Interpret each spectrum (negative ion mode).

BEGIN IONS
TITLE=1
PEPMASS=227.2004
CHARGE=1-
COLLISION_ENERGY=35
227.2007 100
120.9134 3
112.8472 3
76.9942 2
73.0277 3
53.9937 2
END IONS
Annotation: Tentative composition C14H27O2-. Retention 23.9 min.

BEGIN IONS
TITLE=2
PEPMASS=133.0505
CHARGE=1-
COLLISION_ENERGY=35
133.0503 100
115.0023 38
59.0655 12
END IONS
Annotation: Tentative composition C5H9O4-. A better scan would help confirm this. The spectrum may be mixed. Retention 23.9 min.

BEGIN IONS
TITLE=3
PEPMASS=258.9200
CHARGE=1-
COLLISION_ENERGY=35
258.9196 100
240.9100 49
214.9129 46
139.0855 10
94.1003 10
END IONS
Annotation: Reads as inorganic or metal-containing ion. Retention 23.7 min.

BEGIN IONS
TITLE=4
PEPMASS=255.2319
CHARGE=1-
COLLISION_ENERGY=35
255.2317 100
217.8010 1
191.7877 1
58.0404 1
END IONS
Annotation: The ion is C16H31O2-. Retention 23.8 min.

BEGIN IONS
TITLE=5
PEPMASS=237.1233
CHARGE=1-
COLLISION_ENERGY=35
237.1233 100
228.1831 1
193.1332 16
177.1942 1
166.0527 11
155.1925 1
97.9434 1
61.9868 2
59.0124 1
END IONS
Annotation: Tentative composition C12H17N2O3-. A better scan would help confirm this. Retention 23.7 min.

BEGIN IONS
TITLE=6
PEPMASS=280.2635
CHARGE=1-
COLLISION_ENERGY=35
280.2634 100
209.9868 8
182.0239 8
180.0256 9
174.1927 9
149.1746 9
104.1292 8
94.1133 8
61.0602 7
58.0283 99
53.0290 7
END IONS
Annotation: Tentative composition C18H34NO-. Retention 24.0 min.

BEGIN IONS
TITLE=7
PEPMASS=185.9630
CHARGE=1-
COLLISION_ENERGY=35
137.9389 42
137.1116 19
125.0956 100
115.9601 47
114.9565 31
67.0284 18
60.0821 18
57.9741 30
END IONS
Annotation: Reads as inorganic or metal-containing ion. Retention 23.8 min.

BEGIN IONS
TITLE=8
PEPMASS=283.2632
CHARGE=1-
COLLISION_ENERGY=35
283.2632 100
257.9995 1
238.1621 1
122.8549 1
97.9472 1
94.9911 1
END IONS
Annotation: Tentative composition C18H35O2-. Retention 24.0 min.

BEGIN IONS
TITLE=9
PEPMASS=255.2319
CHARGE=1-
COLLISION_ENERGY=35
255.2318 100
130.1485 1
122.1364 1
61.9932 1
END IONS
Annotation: The ion is C16H31O2-. Retention 24.3 min.

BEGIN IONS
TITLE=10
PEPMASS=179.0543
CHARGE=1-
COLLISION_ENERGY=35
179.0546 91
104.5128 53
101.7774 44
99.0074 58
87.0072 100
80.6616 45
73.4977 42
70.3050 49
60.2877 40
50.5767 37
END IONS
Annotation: The ion is C6H11O6-. A better scan would help confirm this. Much of the strong signal is not assigned to this ion. Retention 23.6 min.

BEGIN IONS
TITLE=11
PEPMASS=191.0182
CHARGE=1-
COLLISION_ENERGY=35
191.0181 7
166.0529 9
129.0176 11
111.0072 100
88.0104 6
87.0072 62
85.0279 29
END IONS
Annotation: The ion is C6H7O7-. A better scan would help confirm this. Much of the strong signal is not assigned to this ion. Retention 23.9 min.

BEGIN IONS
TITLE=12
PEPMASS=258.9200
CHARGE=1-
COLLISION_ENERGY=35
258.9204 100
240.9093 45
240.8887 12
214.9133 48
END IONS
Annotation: Reads as inorganic or metal-containing ion. A better scan would help confirm this. Retention 24.2 min.

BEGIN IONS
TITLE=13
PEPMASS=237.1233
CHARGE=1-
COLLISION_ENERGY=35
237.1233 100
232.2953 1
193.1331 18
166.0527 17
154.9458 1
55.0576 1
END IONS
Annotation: Tentative composition C12H17N2O3-. A better scan would help confirm this. Retention 24.1 min.

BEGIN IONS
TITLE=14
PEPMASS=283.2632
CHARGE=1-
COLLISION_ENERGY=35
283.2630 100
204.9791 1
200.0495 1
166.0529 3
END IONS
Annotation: The ion is C18H35O2-. Retention 23.5 min.

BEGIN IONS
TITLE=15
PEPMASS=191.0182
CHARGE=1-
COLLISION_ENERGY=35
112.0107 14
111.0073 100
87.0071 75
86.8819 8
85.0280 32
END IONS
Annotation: The ion is C6H7O7-. Much of the strong signal is not assigned to this ion. Retention 24.3 min.

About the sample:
Organism: Mus musculus
MS platform: Thermo Q Exactive Orbitrap
Study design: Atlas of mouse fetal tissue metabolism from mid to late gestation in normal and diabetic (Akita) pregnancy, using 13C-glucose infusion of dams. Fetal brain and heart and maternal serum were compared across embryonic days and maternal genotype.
Material: maternal serum
Time: embryonic day 18
Genotype: Akita diabetic dam
Health: diabetic pregnancy (hyperglycemic)
Treatment: 13C-glucose infusion of dam for 3 hours
Project: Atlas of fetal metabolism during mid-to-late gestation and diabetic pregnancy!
